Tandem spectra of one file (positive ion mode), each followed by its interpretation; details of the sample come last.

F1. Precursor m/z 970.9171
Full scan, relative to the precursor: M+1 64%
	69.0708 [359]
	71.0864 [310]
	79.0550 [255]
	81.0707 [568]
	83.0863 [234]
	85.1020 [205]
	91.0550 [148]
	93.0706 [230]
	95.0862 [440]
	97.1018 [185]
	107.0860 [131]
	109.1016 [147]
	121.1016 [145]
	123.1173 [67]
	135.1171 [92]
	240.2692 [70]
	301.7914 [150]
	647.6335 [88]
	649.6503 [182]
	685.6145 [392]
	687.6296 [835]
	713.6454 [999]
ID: Ion formula C63H120NO5+; adduct and structure open. Another ion of the same compound would help confirm this. (p = 0.91). RT 727 s. CE 40.
Peak formulas, by exact mass: m/z 240.2692 C16H34N+ | m/z 135.1171 C10H15+ | m/z 123.1173 C9H15+ | m/z 121.1016 C9H13+ | m/z 109.1016 C8H13+ | m/z 107.0860 C8H11+ | m/z 97.1018 C7H13+ | m/z 95.0862 C7H11+ | m/z 93.0706 C7H9+ | m/z 91.0550 C7H7+ | m/z 85.1020 C6H13+ | m/z 83.0863 C6H11+ | m/z 81.0707 C6H9+ | m/z 79.0550 C6H7+ | m/z 71.0864 C5H11+ | m/z 69.0708 C5H9+

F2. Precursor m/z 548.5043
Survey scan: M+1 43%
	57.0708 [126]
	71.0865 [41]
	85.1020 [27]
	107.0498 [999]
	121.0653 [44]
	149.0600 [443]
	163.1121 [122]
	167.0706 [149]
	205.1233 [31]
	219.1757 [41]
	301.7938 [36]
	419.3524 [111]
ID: Likely Irganox 1076, CCCCCCCCCCCCCCCCCCOC(=O)CCc1cc(C(C)(C)C)c(O)c(C(C)(C)C)c1 or a close isomer (C35H62O3, [M+NH4]+). Likely class: Fatty Acyls. (p = 0.82). RT 728 s. CE 40.
Ranked candidates for C35H62O3 [M+NH4]+: Irganox 1076, CCCCCCCCCCCCCCCCCCOC(=O)CCc1cc(C(C)(C)C)c(O)c(C(C)(C)C)c1 (0.82) | other (0.18)
Peak formulas, by exact mass: m/z 219.1757 C15H23O+ | m/z 167.0706 C9H11O3+ | m/z 163.1121 C11H15O+ | m/z 149.0600 C9H9O2+ | m/z 121.0653 C8H9O+ | m/z 107.0498 C7H7O+ | m/z 71.0865 C5H11+ | m/z 57.0708 C4H9+

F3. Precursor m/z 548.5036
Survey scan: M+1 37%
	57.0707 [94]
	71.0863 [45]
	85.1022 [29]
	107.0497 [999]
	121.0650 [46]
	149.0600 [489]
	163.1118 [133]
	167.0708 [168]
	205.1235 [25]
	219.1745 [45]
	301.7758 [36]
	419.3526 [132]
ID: Likely Irganox 1076, CCCCCCCCCCCCCCCCCCOC(=O)CCc1cc(C(C)(C)C)c(O)c(C(C)(C)C)c1 or a close isomer (C35H62O3, [M+NH4]+). Likely class: Fatty Acyls. (p = 0.82). RT 724 s. CE 40.
Ranked candidates for C35H62O3 [M+NH4]+: Irganox 1076, CCCCCCCCCCCCCCCCCCOC(=O)CCc1cc(C(C)(C)C)c(O)c(C(C)(C)C)c1 (0.82) | other (0.18)
Peak formulas, by exact mass: m/z 167.0708 C9H11O3+ | m/z 149.0600 C9H9O2+ | m/z 121.0650 C8H9O+ | m/z 107.0497 C7H7O+ | m/z 71.0863 C5H11+ | m/z 57.0707 C4H9+

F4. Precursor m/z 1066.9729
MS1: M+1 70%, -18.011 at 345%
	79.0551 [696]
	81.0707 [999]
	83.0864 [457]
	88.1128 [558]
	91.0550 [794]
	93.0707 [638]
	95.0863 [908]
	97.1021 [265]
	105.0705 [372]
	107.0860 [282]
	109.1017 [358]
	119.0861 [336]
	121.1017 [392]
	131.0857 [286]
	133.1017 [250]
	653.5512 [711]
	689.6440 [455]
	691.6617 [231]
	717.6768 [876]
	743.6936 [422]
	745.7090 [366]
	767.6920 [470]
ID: Ion formula probably C69H128NO6+. (p = 0.85). RT 729 s. CE 40.
Peak formulas, by exact mass: m/z 745.7090 C49H93O4+ | m/z 743.6936 C49H91O4+ | m/z 133.1017 C10H13+ | m/z 131.0857 C10H11+ | m/z 121.1017 C9H13+ | m/z 119.0861 C9H11+ | m/z 109.1017 C8H13+ | m/z 107.0860 C8H11+ | m/z 105.0705 C8H9+ | m/z 97.1021 C7H13+ | m/z 95.0863 C7H11+ | m/z 93.0707 C7H9+ | m/z 91.0550 C7H7+ | m/z 83.0864 C6H11+ | m/z 81.0707 C6H9+ | m/z 79.0551 C6H7+

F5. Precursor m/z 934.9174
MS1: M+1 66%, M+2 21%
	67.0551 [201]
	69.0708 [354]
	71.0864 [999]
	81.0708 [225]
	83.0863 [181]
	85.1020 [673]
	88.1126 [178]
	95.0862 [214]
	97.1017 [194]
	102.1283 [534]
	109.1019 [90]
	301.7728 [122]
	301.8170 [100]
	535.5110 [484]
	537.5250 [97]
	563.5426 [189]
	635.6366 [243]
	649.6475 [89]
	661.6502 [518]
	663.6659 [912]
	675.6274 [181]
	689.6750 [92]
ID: Ion formula probably C60H120NO5+. (p = 0.53). RT 731 s. CE 40.
Peak formulas, by exact mass: m/z 635.6366 C42H83O3+ | m/z 563.5426 C37H71O3+ | m/z 535.5110 C35H67O3+ | m/z 109.1019 C8H13+ | m/z 97.1017 C7H13+ | m/z 95.0862 C7H11+ | m/z 85.1020 C6H13+ | m/z 83.0863 C6H11+ | m/z 81.0708 C6H9+ | m/z 71.0864 C5H11+ | m/z 69.0708 C5H9+ | m/z 67.0551 C5H7+

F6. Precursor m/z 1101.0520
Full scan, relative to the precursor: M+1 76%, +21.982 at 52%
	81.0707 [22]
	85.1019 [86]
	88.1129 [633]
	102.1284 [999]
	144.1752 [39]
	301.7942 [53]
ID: Ion formula probably C71H138NO6+. (p = 0.77). RT 732 s. CE 40.
Peak formulas, by exact mass: m/z 85.1019 C6H13+

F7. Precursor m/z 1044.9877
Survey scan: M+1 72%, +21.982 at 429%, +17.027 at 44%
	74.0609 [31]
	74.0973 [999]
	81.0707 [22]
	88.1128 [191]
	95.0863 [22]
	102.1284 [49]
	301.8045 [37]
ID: Ion formula C67H130NO6+; adduct and structure open. Likely class: Glycerolipids. A better scan would help confirm this. (p = 0.96). RT 726 s. CE 40.

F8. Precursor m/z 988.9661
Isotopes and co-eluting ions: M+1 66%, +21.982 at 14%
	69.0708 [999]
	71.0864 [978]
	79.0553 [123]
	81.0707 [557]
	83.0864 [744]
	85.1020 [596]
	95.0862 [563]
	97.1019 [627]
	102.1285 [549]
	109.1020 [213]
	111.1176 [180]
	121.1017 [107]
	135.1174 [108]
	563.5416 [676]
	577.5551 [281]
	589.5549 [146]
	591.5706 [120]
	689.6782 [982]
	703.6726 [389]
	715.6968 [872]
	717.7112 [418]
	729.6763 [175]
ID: Ion formula probably C64H126NO5+. (p = 0.50). RT 733 s. CE 40.
Peak formulas, by exact mass: m/z 563.5416 C37H71O3+ | m/z 135.1174 C10H15+ | m/z 121.1017 C9H13+ | m/z 111.1176 C8H15+ | m/z 109.1020 C8H13+ | m/z 97.1019 C7H13+ | m/z 95.0862 C7H11+ | m/z 85.1020 C6H13+ | m/z 83.0864 C6H11+ | m/z 81.0707 C6H9+ | m/z 79.0553 C6H7+ | m/z 71.0864 C5H11+ | m/z 69.0708 C5H9+

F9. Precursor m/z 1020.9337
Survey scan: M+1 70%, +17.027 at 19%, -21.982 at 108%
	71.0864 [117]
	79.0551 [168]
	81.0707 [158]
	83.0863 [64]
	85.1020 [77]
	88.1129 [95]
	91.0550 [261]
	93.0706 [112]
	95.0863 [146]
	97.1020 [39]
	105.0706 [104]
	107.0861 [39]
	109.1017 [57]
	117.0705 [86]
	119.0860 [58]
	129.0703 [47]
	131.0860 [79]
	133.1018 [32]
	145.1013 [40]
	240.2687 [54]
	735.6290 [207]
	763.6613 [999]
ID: Ion formula probably C67H122NO5+. Another ion of the same compound would help confirm this. RT 728 s. CE 40.

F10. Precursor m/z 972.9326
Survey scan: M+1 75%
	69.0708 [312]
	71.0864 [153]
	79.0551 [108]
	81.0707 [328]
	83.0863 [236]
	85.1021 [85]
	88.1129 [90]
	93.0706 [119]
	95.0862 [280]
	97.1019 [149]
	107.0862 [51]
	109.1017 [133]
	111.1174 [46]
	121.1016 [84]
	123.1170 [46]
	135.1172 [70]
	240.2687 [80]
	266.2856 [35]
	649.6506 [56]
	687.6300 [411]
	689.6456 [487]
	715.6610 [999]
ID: Ion formula C63H122NO5+; adduct and structure open. Another ion of the same compound would help confirm this. RT 731 s. CE 40.

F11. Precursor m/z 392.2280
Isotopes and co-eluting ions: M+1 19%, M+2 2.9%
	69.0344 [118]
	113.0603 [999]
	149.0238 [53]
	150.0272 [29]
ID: [M+NH4]+ of C18H30O8; best candidate, uncertain: C=C(C)C(=O)OCCOCCOCCOCCOCCOC(=O)C(=C)C. (p = 0.69). RT 734 s. CE 40.
Ranked candidates for C18H30O8 [M+NH4]+: C=C(C)C(=O)OCCOCCOCCOCCOCCOC(=O)C(=C)C (0.69) | other (0.31)
Peak formulas, by exact mass: m/z 149.0238 C8H5O3+ | m/z 113.0603 C6H9O2+ | m/z 69.0344 C4H5O+

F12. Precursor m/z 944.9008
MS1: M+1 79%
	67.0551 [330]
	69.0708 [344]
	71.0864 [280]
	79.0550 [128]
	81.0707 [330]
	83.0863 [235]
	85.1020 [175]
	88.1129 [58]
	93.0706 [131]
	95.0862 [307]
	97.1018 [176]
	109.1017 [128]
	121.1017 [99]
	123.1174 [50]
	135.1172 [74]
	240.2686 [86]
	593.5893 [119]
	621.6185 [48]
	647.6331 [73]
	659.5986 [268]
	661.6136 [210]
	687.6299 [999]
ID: Ion formula probably C61H118NO5+. (p = 0.53). RT 725 s. CE 40.
Peak formulas, by exact mass: m/z 593.5893 C39H77O3+ | m/z 135.1172 C10H15+ | m/z 123.1174 C9H15+ | m/z 121.1017 C9H13+ | m/z 109.1017 C8H13+ | m/z 97.1018 C7H13+ | m/z 95.0862 C7H11+ | m/z 93.0706 C7H9+ | m/z 85.1020 C6H13+ | m/z 83.0863 C6H11+ | m/z 81.0707 C6H9+ | m/z 79.0550 C6H7+ | m/z 71.0864 C5H11+ | m/z 69.0708 C5H9+ | m/z 67.0551 C5H7+

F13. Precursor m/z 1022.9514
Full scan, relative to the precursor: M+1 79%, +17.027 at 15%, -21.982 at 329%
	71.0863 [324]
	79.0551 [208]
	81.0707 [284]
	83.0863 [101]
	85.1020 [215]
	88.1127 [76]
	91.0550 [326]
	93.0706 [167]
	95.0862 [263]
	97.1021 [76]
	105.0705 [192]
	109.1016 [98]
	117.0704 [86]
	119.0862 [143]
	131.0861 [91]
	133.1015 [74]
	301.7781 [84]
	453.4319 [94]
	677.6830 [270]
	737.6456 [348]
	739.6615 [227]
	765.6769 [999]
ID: Small ions: 133.1015 C10H13+, 131.0861 C10H11+, 119.0862 C9H11+, 117.0704 C9H9+, 109.1016 C8H13+, 105.0705 C8H9+, 97.1021 C7H13+, 95.0862 C7H11+, 93.0706 C7H9+, 91.0550 C7H7+, 88.1127 C5H14N+, 85.1020 C6H13+, 83.0863 C6H11+, 81.0707 C6H9+, 79.0551 C6H7+, 71.0863 C5H11+. Commonly read as 91.0550 (benzyl or tropylium), though other structures fit. RT 732 s. CE 40.

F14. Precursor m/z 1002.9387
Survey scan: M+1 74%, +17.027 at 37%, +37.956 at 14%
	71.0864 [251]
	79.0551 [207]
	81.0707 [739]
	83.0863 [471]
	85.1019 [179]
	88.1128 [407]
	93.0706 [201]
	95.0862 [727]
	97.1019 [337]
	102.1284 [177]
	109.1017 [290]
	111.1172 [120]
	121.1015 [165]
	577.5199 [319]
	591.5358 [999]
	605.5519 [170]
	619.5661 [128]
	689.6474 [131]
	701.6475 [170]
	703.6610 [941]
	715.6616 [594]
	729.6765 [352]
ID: Ion formula C64H124NO6+; adduct and structure open. Likely class: Glycerolipids. (p = 0.99). RT 725 s. CE 40.
Peak formulas, by exact mass: m/z 701.6475 C46H85O4+ | m/z 689.6474 C45H85O4+ | m/z 121.1015 C9H13+ | m/z 111.1172 C8H15+ | m/z 109.1017 C8H13+ | m/z 97.1019 C7H13+ | m/z 95.0862 C7H11+ | m/z 93.0706 C7H9+ | m/z 85.1019 C6H13+ | m/z 83.0863 C6H11+ | m/z 81.0707 C6H9+ | m/z 79.0551 C6H7+ | m/z 71.0864 C5H11+

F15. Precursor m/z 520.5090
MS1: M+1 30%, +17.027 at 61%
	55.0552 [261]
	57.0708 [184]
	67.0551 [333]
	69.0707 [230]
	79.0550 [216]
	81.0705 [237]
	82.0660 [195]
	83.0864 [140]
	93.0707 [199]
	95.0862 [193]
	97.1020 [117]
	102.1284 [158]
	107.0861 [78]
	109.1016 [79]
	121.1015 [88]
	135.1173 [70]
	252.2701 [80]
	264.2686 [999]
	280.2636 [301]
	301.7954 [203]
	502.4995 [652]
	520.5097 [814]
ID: Ion formula C34H66NO2+; adduct and structure open. (p = 0.99). RT 726 s. CE 40.
Peak formulas, by exact mass: m/z 520.5097 precursor | m/z 252.2701 C17H34N+ | m/z 135.1173 C10H15+ | m/z 121.1015 C9H13+ | m/z 109.1016 C8H13+ | m/z 107.0861 C8H11+ | m/z 102.1284 C6H16N+ | m/z 97.1020 C7H13+ | m/z 95.0862 C7H11+ | m/z 93.0707 C7H9+ | m/z 83.0864 C6H11+ | m/z 82.0660 C5H8N+ | m/z 81.0705 C6H9+ | m/z 79.0550 C6H7+ | m/z 69.0707 C5H9+ | m/z 67.0551 C5H7+ | m/z 57.0708 C4H9+ | m/z 55.0552 C4H7+

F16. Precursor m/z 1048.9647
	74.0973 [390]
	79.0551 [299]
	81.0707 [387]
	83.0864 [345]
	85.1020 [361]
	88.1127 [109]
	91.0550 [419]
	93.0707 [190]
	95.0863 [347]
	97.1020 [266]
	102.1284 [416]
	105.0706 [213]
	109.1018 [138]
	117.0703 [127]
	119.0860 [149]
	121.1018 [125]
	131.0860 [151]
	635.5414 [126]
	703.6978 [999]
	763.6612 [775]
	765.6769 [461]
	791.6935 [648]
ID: Small ions: 131.0860 C10H11+, 121.1018 C9H13+, 119.0860 C9H11+, 117.0703 C9H9+, 109.1018 C8H13+, 105.0706 C8H9+, 102.1284 C6H16N+, 97.1020 C7H13+, 95.0863 C7H11+, 93.0707 C7H9+, 91.0550 C7H7+, 88.1127 C5H14N+, 85.1020 C6H13+, 83.0864 C6H11+, 81.0707 C6H9+, 79.0551 C6H7+, 74.0973 C4H12N+. Commonly read as 91.0550 (benzyl or tropylium), though other structures fit. RT 730 s. CE 40.

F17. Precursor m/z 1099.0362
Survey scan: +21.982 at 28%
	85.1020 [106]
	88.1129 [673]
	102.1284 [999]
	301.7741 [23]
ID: Ion formula probably C71H136NO6+. A better scan would help confirm this. (p = 0.85). RT 727 s. CE 40.
Peak formulas, by exact mass: m/z 85.1020 C6H13+

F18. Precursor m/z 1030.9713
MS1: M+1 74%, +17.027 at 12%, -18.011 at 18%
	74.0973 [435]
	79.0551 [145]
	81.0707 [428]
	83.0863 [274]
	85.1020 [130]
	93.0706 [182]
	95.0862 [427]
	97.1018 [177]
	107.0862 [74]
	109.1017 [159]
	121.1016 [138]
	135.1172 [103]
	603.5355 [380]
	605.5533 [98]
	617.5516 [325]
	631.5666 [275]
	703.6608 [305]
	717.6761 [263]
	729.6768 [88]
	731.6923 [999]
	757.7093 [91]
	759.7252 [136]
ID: Ion formula probably C66H128NO6+. (p = 0.78). RT 733 s. CE 40.
Peak formulas, by exact mass: m/z 759.7252 C50H95O4+ | m/z 757.7093 C50H93O4+ | m/z 605.5533 C39H73O4+ | m/z 135.1172 C10H15+ | m/z 121.1016 C9H13+ | m/z 109.1017 C8H13+ | m/z 107.0862 C8H11+ | m/z 97.1018 C7H13+ | m/z 95.0862 C7H11+ | m/z 93.0706 C7H9+ | m/z 85.1020 C6H13+ | m/z 83.0863 C6H11+ | m/z 81.0707 C6H9+ | m/z 79.0551 C6H7+

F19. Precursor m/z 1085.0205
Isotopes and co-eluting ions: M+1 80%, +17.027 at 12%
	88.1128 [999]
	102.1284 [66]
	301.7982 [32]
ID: Ion formula probably C70H134NO6+. (p = 0.79). RT 727 s. CE 40.

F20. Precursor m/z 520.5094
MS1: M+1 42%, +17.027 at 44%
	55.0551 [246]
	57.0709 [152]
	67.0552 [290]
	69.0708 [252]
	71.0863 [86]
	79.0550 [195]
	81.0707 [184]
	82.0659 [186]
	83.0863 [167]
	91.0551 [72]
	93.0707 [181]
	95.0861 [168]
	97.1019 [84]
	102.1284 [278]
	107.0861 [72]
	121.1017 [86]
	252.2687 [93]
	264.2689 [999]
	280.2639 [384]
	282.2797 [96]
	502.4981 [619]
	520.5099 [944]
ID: Ion formula C34H66NO2+; adduct and structure open. (p = 0.99). RT 733 s. CE 40.
Peak formulas, by exact mass: m/z 520.5099 precursor | m/z 121.1017 C9H13+ | m/z 107.0861 C8H11+ | m/z 102.1284 C6H16N+ | m/z 97.1019 C7H13+ | m/z 95.0861 C7H11+ | m/z 93.0707 C7H9+ | m/z 91.0551 C7H7+ | m/z 83.0863 C6H11+ | m/z 82.0659 C5H8N+ | m/z 81.0707 C6H9+ | m/z 79.0550 C6H7+ | m/z 71.0863 C5H11+ | m/z 69.0708 C5H9+ | m/z 67.0552 C5H7+ | m/z 57.0709 C4H9+ | m/z 55.0551 C4H7+

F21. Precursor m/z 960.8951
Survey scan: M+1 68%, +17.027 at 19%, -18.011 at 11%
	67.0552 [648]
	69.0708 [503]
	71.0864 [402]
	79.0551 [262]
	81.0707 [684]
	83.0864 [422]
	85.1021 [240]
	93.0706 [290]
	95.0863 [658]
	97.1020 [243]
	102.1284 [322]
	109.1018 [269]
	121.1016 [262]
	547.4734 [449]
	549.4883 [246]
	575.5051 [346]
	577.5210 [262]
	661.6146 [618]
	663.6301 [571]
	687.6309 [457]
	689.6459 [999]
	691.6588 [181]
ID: Ion formula C61H118NO6+; adduct and structure open. Likely class: Glycerolipids. (p = 1.00). RT 722 s. CE 40.
Peak formulas, by exact mass: m/z 687.6309 C45H83O4+ | m/z 577.5210 C37H69O4+ | m/z 575.5051 C37H67O4+ | m/z 121.1016 C9H13+ | m/z 109.1018 C8H13+ | m/z 97.1020 C7H13+ | m/z 95.0863 C7H11+ | m/z 93.0706 C7H9+ | m/z 85.1021 C6H13+ | m/z 83.0864 C6H11+ | m/z 81.0707 C6H9+ | m/z 79.0551 C6H7+ | m/z 71.0864 C5H11+ | m/z 69.0708 C5H9+ | m/z 67.0552 C5H7+

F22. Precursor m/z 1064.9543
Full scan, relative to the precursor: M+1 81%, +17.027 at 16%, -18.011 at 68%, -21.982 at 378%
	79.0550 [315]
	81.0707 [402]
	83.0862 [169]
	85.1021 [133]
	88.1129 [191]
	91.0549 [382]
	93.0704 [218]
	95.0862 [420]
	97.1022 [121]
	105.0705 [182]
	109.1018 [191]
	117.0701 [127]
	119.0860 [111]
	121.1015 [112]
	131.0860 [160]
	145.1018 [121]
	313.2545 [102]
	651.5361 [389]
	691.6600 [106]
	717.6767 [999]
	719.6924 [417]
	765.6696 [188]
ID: Ion formula probably C69H126NO6+. A better scan would help confirm this. (p = 0.89). RT 726 s. CE 40.
Peak formulas, by exact mass: m/z 765.6696 C50H87NO4+• | m/z 313.2545 C22H33O+ | m/z 145.1018 C11H13+ | m/z 131.0860 C10H11+ | m/z 121.1015 C9H13+ | m/z 119.0860 C9H11+ | m/z 117.0701 C9H9+ | m/z 109.1018 C8H13+ | m/z 105.0705 C8H9+ | m/z 97.1022 C7H13+ | m/z 95.0862 C7H11+ | m/z 93.0704 C7H9+ | m/z 91.0549 C7H7+ | m/z 85.1021 C6H13+ | m/z 83.0862 C6H11+ | m/z 81.0707 C6H9+ | m/z 79.0550 C6H7+

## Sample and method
Organism: Homo sapiens; Rickettsia parkeri
Mass spectrometer: Thermo Q Exactive HF hybrid Orbitrap
Strain: A549
Time: 4 days
Material: A549 cells
Treatment: Rickettsia parkeri infection
Title: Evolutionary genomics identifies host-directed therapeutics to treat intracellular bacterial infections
